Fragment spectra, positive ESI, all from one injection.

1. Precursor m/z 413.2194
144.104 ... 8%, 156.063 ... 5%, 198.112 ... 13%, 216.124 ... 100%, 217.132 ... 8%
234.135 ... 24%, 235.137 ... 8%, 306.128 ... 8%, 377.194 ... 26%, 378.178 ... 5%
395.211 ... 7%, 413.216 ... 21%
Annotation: Tentative formulas, best first: C22H29N4O4+ (score 0.47, explains 92%). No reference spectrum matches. It comes off at 1.1 min.

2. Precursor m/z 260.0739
114.070 ... 14%, 115.090 ... 7%, 125.069 ... 7%, 140.032 ... 11%, 141.099 ... 8%
143.031 ... 27% [C4H8NaO4+], 144.034 ... 6%, 144.079 ... 40%, 162.055 ... 7%, 166.096 ... 6%
173.040 ... 9%, 175.119 ... 9%, 180.065 ... 10% [C7H11NNaO3+ (loss of CH4O4)], 184.069 ... 8%, 185.095 ... 11%
193.096 ... 10%, 196.107 ... 8%, 198.074 ... 14% [C7H13NNaO4+ (loss of CH2O3)], 214.111 ... 9%, 224.055 ... 17%
242.064 ... 26% [C8H13NNaO6+ (loss of H2O)], 260.074 ... 100% [C8H15NNaO7+ precursor]
Annotation: Best ion formula, uncertain: C8H15NNaO7+. It comes off at 1.5 min.

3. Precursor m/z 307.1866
124.078 ... 5%, 126.093 ... 15% [C7H12NO+], 128.109 ... 6%, 130.087 ... 15% [C6H12NO2+], 134.072 ... 11%
135.048 ... 5%, 156.068 ... 5%, 157.077 ... 5% [C10H9N2+], 164.107 ... 12% [C10H14NO+], 176.107 ... 22% [C11H14NO+]
180.075 ... 9%, 187.147 ... 6%, 194.122 ... 6%, 211.150 ... 5%, 223.142 ... 100% [C12H19N2O2+ (loss of CH8O4)]
224.150 ... 14% [C9H22NO5+ (loss of C4H5NO)], 235.144 ... 11% [C13H19N2O2+ (loss of H8O4)], 243.135 ... 6% [C11H19N2O4+ (loss of C2H8O2)], 253.157 ... 12% [C13H21N2O3+ (loss of 3 H2O)], 271.164 ... 8% [C13H23N2O4+ (loss of 2 H2O)]
289.169 ... 6%, 290.184 ... 5%
Annotation: Best ion formula, uncertain: C13H27N2O6+. It comes off at 2.1 min.

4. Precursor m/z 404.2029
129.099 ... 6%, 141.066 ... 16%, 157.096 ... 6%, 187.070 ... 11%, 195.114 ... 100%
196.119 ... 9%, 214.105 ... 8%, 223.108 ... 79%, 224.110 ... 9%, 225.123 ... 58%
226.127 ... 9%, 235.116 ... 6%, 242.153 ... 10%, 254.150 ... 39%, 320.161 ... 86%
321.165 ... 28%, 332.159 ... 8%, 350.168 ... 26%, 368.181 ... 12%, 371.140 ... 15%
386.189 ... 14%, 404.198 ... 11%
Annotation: Mass differences fit 2 H2O to 368.181, 3 H2O to 350.168. Tentative formulas, best first: C17H30N3O8+ (score 0.39, explains 93%). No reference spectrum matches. It comes off at 2.2 min.

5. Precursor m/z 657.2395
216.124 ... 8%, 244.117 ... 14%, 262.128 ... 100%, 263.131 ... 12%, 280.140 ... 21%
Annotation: No confident formula. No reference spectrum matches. It comes off at 2.4 min.

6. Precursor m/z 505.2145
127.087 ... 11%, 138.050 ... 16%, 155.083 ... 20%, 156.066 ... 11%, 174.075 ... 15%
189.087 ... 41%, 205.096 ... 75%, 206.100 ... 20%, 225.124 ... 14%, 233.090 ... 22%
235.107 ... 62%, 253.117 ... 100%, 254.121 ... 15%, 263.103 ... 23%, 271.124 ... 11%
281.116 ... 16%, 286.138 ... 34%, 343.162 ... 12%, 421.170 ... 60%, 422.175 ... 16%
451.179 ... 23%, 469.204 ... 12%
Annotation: Mass differences fit 3 H2O to 451.179, C6H10O5 to 343.162. No confident formula. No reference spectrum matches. It comes off at 2.4 min.

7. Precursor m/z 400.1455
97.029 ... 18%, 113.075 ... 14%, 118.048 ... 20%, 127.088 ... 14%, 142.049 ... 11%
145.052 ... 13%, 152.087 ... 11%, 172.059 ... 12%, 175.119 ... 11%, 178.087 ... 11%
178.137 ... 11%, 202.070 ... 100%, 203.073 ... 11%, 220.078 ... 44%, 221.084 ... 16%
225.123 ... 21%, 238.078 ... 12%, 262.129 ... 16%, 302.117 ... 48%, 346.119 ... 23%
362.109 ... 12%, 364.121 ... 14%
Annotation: Fragments with one fitting formula: 118.048 C4H8NO3+. No confident formula. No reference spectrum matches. It comes off at 2.5 min.

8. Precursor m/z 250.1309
114.059 ... 10%, 130.085 ... 11% [C6H12NO2+], 143.117 ... 9%, 144.101 ... 9% [C7H14NO2+], 146.082 ... 9% [C6H12NO3+]
152.071 ... 13% [C8H10NO2+ (loss of C2H10O4)], 154.047 ... 10%, 158.089 ... 22%, 168.109 ... 14%, 171.062 ... 8%
175.114 ... 13%, 186.113 ... 90% [C9H16NO3+ (loss of CH2O2 + H2O)], 187.200 ... 8%, 204.123 ... 100% [C9H18NO4+ (loss of CH2O2)], 205.128 ... 13%
214.134 ... 18%, 216.086 ... 20% [C9H14NO5+ (loss of CH6O)], 227.111 ... 10%, 231.030 ... 11%, 232.115 ... 12%
234.091 ... 10%, 250.132 ... 35%
Annotation: Best ion formula, uncertain: C10H20NO6+. It comes off at 2.6 min.

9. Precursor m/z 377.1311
102.056 ... 64% [C4H8NO2+], 116.031 ... 7%, 128.070 ... 13% [C6H10NO2+], 130.049 ... 16% [C5H8NO3+], 133.061 ... 52% [C4H9N2O3+]
145.062 ... 8% [C5H9N2O3+], 154.047 ... 18%, 155.083 ... 12% [C7H11N2O2+], 181.062 ... 8% [C8H9N2O3+], 182.047 ... 38% [C8H8NO4+]
199.072 ... 28% [C8H11N2O4+], 200.053 ... 10% [C3H10N3O7+], 201.087 ... 8% [C8H13N2O4+], 209.053 ... 9%, 217.084 ... 100% [C8H13N2O5+]
225.127 ... 8%, 227.067 ... 31% [C9H11N2O5+], 244.098 ... 9%, 245.076 ... 21%, 283.106 ... 7%
295.108 ... 8%, 361.155 ... 21%
Annotation: Tentatively Asp-Glu-Asn, NC(=O)CC(NC(=O)C(CCC(=O)O)NC(=O)C(N)CC(=O)O)C(=O)O or a related isomer (C13H20N4O9, [M+H]+). It comes off at 2.7 min.
Candidates for C13H20N4O9 [M+H]+, with the chance of each: 0.60 Asp-Glu-Asn, NC(=O)CC(NC(=O)C(CCC(=O)O)NC(=O)C(N)CC(=O)O)C(=O)O | 0.40 something else

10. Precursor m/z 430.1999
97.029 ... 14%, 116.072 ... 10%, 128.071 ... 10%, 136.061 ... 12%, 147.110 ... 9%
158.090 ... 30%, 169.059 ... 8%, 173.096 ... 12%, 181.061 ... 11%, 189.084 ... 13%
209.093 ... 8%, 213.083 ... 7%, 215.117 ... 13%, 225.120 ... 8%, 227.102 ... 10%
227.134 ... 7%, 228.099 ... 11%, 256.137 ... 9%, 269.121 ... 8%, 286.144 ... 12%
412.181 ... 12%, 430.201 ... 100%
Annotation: Fragments with one fitting formula: 116.072 C5H10NO2+. No confident formula. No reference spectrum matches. It comes off at 2.7 min.

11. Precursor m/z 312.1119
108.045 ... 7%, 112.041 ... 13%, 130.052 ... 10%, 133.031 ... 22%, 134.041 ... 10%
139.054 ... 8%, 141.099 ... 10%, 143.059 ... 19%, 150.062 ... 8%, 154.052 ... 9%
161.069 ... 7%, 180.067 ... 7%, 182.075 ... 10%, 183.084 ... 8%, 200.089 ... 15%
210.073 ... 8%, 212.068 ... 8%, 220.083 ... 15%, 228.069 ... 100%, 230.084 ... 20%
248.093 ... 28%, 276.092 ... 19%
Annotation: Mass differences fit 2 H2O to 276.092. Fragments with one fitting formula: 112.041 C5H6NO2+. Tentative formulas, best first: C11H22NO7S+ (score 0.21, explains 92%). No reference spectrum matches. It comes off at 2.8 min.

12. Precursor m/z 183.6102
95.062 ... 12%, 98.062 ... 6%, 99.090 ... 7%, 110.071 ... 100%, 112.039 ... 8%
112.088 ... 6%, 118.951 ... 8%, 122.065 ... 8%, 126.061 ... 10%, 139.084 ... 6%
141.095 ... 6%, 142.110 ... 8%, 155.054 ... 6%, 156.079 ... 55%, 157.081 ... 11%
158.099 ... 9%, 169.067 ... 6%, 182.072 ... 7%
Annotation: No confident formula. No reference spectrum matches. It comes off at 3.0 min.

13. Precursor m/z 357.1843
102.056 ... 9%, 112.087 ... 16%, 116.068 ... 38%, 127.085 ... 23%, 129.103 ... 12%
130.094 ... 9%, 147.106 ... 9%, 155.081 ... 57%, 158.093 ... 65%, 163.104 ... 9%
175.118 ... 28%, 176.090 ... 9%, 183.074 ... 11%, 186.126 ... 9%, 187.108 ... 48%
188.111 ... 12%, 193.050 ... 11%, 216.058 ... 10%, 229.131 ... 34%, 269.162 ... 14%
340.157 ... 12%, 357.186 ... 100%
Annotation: Mass differences fit NH3 to 340.157. Fragments with one fitting formula: 102.056 C4H8NO2+. No confident formula. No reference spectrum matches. It comes off at 3.0 min.

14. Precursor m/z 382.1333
97.029 ... 42% [C5H5O2+], 98.033 ... 9%, 117.056 ... 10% [C5H9O3+], 142.048 ... 10% [C6H8NO3+], 145.050 ... 10% [C6H9O4+]
154.051 ... 13% [C7H8NO3+], 156.066 ... 16% [C7H10NO3+], 164.110 ... 10%, 172.066 ... 11%, 174.077 ... 29% [C7H12NO4+]
192.101 ... 10% [C11H14NO2+], 202.070 ... 100% [C8H12NO5+], 203.075 ... 13%, 219.074 ... 25%, 220.082 ... 65% [C8H14NO6+]
221.086 ... 14%, 232.083 ... 14% [C9H14NO6+], 241.080 ... 10%, 270.155 ... 10%, 339.666 ... 12%
346.112 ... 36% [C14H20NO9+ (loss of 2 H2O)], 364.121 ... 25% [C14H22NO10+ (loss of H2O)]
Annotation: Best ion formula, uncertain: C14H24NO11+. It comes off at 3.1 min.

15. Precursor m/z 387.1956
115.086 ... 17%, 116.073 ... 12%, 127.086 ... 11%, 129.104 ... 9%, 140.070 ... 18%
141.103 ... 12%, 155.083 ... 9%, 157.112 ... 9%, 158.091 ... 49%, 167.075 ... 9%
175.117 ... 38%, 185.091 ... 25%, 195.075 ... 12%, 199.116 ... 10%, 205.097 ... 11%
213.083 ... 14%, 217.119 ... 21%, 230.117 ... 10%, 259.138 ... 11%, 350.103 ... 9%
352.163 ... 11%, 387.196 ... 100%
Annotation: Fragments with one fitting formula: 115.086 C5H11N2O+. No confident formula. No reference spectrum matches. It comes off at 3.1 min.

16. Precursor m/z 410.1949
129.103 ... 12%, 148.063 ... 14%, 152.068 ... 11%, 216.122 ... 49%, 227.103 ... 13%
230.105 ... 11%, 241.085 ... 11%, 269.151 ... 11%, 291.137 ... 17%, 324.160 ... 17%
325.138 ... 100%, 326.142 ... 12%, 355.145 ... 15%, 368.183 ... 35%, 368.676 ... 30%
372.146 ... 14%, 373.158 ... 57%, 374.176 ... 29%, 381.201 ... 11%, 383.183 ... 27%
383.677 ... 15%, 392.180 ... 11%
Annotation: Mass differences fit HCN to 383.183, 2 H2O to 374.176, C2H2O to 368.183. No confident formula. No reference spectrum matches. It comes off at 3.1 min.

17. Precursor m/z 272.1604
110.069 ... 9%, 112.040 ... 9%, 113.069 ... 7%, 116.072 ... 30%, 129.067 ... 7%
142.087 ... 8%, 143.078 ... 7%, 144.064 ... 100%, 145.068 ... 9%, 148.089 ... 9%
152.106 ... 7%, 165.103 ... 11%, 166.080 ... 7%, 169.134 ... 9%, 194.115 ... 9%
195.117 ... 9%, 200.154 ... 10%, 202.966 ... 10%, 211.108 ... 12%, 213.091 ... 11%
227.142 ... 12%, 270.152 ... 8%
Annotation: Tentative formulas, best first: C12H22N3O4+ (score 0.63, explains 65%). Top candidate: [M+H]+ of C12H21N3O4. Assuming C12H22N3O4+: assigned ions: 211.108 C10H15N2O3+, 194.115 C6H16N3O4+, 169.134 C9H17N2O+, 166.080 C4H12N3O4+, 165.103 C9H13N2O+, 152.106 C9H14NO+, 144.064 C6H10NO3+, 142.087 C7H12NO2+, 129.067 C5H9N2O2+, 116.072 C5H10NO2+, 112.040 C5H6NO2+. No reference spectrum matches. It comes off at 3.3 min.

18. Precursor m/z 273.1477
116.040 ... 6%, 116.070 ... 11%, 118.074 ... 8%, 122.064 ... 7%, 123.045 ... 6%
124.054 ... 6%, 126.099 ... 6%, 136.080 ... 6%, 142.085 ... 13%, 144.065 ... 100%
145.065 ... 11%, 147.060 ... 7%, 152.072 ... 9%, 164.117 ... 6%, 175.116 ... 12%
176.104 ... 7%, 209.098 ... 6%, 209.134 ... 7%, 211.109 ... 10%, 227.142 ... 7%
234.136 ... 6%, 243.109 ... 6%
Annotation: Tentative formulas, best first: C12H21N2O5+ (score 0.08, explains 62%). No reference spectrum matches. It comes off at 3.3 min.

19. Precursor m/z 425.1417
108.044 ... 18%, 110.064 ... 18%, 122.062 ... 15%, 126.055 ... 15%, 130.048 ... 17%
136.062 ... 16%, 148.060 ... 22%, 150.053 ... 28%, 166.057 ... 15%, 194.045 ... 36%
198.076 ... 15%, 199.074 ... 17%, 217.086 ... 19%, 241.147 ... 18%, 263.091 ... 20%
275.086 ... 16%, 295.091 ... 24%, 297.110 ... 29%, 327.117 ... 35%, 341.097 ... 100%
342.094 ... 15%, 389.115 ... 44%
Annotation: Mass differences fit C6H10O5 to 263.091. No confident formula. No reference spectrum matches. It comes off at 3.3 min.

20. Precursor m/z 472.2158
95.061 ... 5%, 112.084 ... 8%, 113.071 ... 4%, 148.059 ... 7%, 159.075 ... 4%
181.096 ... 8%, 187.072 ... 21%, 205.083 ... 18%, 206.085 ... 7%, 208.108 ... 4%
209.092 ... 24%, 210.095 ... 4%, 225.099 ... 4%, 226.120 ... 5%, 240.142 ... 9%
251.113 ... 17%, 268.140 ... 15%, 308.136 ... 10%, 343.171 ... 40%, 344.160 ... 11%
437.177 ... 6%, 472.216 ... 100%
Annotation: Mass differences fit H2O + NH3 to 437.177, C5H7NO3 to 343.171. No confident formula. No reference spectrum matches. It comes off at 4.4 min.

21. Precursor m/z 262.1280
101.044 ... 8%, 114.090 ... 7% [C6H12NO+], 124.082 ... 7%, 138.093 ... 20% [C8H12NO+], 143.051 ... 6% [C10H7O+]
144.065 ... 10% [C6H10NO3+], 144.097 ... 6%, 156.103 ... 53% [C8H14NO2+], 174.110 ... 6%, 182.113 ... 11%
184.099 ... 24% [C9H14NO3+ (loss of C2H6O3)], 198.111 ... 19% [C10H16NO3+ (loss of CH2O2 + H2O)], 200.093 ... 18% [C9H14NO4+ (loss of C2H6O2)], 202.106 ... 35% [C9H16NO4+ (loss of C2H4O2)], 208.099 ... 8% [C11H14NO3+ (loss of 3 H2O)]
214.109 ... 6% [C10H16NO4+ (loss of CH4O2)], 216.122 ... 100% [C10H18NO4+ (loss of CH2O2)], 217.125 ... 9%, 218.134 ... 11%, 234.131 ... 8% [C10H20NO5+ (loss of CO)]
244.124 ... 6%, 262.130 ... 56% [C11H20NO6+ precursor]
Annotation: Likely formula C11H19NO6 ([M+H]+, ion C11H20NO6+). Likely class: Carboxylic acids and derivatives. It comes off at 4.7 min.

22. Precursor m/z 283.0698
95.060 ... 8% [C5H7N2+], 96.078 ... 6%, 111.091 ... 30% [C6H11N2+], 114.051 ... 7%, 121.074 ... 7%
124.040 ... 6% [C6H6NO2+], 124.080 ... 6%, 126.088 ... 7%, 135.090 ... 6% [C8H11N2+], 139.087 ... 38%
140.108 ... 8% [C8H14NO+], 152.073 ... 6%, 157.098 ... 15% [C7H13N2O2+], 167.079 ... 15%, 169.087 ... 6%
182.079 ... 6%, 185.093 ... 100% [C8H13N2O3+ (loss of H3PO4)], 186.088 ... 8%, 192.126 ... 6%, 195.088 ... 7%
225.126 ... 6%, 253.120 ... 6%
Annotation: Tentatively NC(COP(=O)(O)O)C(=O)N1CCCC1C(=O)O or a related isomer (C8H15N2O7P, [M+H]+). This scan alone may not settle the call. It comes off at 4.8 min.
Candidates for C8H15N2O7P [M+H]+, with the chance of each: 0.59 NC(COP(=O)(O)O)C(=O)N1CCCC1C(=O)O | 0.41 something else

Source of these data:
Study organism: Colostethus panamansis
Instrument: maXis
Study design: Bacterial isolates cultured from the skin of Panamanian rocket frogs were extracted and profiled by LC-MS/MS to map metabolites onto a 3D frog model. Isolates come from dorsal and ventral body regions of four frogs. Controls include an R2A medium blank and pure compounds.
Extract: ethyl acetate
Setting: dorsal skin
Medium: R2A broth
Title: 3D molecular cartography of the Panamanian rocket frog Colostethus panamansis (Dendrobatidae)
